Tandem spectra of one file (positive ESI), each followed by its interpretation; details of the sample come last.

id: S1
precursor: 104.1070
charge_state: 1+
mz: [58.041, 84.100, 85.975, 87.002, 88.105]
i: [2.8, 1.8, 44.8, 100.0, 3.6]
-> Ion formula probably C5H14NO+. A better scan would help confirm this. Much of the strong signal is not assigned to this ion. Retention 351 s. CE 35.

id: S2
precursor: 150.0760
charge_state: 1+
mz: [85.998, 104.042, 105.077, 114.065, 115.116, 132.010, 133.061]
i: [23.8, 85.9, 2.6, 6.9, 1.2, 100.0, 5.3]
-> Composition C5H12NO4+; not identified further. A better scan would help confirm this. Much of the strong signal is not assigned to this ion. Retention 351 s. CE 35.

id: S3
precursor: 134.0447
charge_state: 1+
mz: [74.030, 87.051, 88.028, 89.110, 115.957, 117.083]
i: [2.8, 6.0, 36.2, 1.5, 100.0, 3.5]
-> Ion formula probably C4H8NO4+. A better scan would help confirm this. Much of the strong signal is not assigned to this ion. Retention 352 s. CE 35.

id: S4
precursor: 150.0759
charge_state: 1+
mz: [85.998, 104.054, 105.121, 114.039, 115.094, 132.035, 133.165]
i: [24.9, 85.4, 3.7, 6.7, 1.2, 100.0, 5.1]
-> Composition C5H12NO4+; not identified further. A better scan would help confirm this. Much of the strong signal is not assigned to this ion. Retention 352 s. CE 35.

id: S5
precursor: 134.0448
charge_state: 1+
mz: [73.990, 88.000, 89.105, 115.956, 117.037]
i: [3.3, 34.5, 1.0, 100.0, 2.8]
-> Ion formula probably C4H8NO4+. A better scan would help confirm this. Much of the strong signal is not assigned to this ion. Retention 353 s. CE 35.

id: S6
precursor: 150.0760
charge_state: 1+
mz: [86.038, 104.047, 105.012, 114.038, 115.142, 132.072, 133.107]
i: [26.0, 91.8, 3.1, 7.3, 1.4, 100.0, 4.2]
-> Composition C5H12NO4+; not identified further. A better scan would help confirm this. Much of the strong signal is not assigned to this ion. Retention 354 s. CE 35.

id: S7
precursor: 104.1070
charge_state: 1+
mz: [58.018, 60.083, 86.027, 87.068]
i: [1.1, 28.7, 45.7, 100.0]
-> Ion formula probably C5H14NO+. Retention 354 s. CE 35.

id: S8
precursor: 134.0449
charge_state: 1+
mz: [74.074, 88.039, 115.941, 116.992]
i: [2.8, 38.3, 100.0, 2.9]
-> Ion formula probably C4H8NO4+. Much of the strong signal is not assigned to this ion. Retention 355 s. CE 35.

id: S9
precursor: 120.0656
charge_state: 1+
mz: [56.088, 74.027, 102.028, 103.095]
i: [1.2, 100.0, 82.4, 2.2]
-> Ion formula probably C4H10NO3+. A better scan would help confirm this. Much of the strong signal is not assigned to this ion. Retention 355 s. CE 35.

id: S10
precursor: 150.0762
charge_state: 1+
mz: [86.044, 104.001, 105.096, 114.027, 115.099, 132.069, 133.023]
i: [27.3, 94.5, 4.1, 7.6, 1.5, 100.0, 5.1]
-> Composition C5H12NO4+; not identified further. A better scan would help confirm this. Retention 356 s. CE 35.

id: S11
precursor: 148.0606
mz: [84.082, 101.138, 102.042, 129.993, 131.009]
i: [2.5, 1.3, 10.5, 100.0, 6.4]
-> Ion formula probably C5H10NO4+. Another ion of the same compound would help confirm this. Much of the strong signal is not assigned to this ion. Retention 357 s. CE 35.

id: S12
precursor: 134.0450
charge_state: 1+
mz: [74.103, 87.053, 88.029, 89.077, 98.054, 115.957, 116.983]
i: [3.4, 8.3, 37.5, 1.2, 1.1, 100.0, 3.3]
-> Ion formula probably C4H8NO4+. A better scan would help confirm this. Much of the strong signal is not assigned to this ion. Retention 357 s. CE 35.

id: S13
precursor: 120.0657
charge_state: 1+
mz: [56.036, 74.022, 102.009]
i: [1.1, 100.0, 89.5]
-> Composition C4H10NO3+; not identified further. A better scan would help confirm this. Much of the strong signal is not assigned to this ion. Retention 357 s. CE 35.

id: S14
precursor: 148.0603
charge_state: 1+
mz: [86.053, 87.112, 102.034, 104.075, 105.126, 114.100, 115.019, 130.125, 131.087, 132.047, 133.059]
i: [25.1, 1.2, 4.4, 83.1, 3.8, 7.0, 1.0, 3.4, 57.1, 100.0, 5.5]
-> Ion formula probably C5H10NO4+. Another ion of the same compound would help confirm this. Much of the strong signal is not assigned to this ion. Retention 358 s. CE 35.

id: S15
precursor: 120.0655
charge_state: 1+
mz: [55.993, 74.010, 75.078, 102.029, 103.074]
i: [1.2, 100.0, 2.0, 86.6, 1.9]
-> Ion formula probably C4H10NO3+. Much of the strong signal is not assigned to this ion. Retention 358 s. CE 35.

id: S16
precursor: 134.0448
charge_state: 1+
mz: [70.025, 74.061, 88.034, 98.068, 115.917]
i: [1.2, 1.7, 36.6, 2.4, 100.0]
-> Ion formula probably C4H8NO4+. A better scan would help confirm this. Much of the strong signal is not assigned to this ion. Retention 359 s. CE 35.

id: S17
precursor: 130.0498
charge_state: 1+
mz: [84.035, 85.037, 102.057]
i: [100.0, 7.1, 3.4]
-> Ion formula probably C5H8NO3+. A better scan would help confirm this. Much of the strong signal is not assigned to this ion. Retention 361 s. CE 35.

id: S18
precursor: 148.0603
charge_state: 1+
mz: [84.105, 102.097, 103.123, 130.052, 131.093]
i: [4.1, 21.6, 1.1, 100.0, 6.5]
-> Composition C5H10NO4+; not identified further. A better scan would help confirm this. Retention 363 s. CE 35.

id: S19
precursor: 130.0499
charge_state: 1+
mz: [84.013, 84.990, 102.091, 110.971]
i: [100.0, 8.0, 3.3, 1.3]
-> Ion formula probably C5H8NO3+. A better scan would help confirm this. Much of the strong signal is not assigned to this ion. Retention 363 s. CE 35.

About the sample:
Study organism: Cucurbita maxima
Mass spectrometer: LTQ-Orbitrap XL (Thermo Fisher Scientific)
Sample metadata: isolate: KDRI2022_SE67_CM0001; tissue: fruit; treatment: boiled; organism: Cucurbita maxima
Title: LC-MS analysis of boiled squash
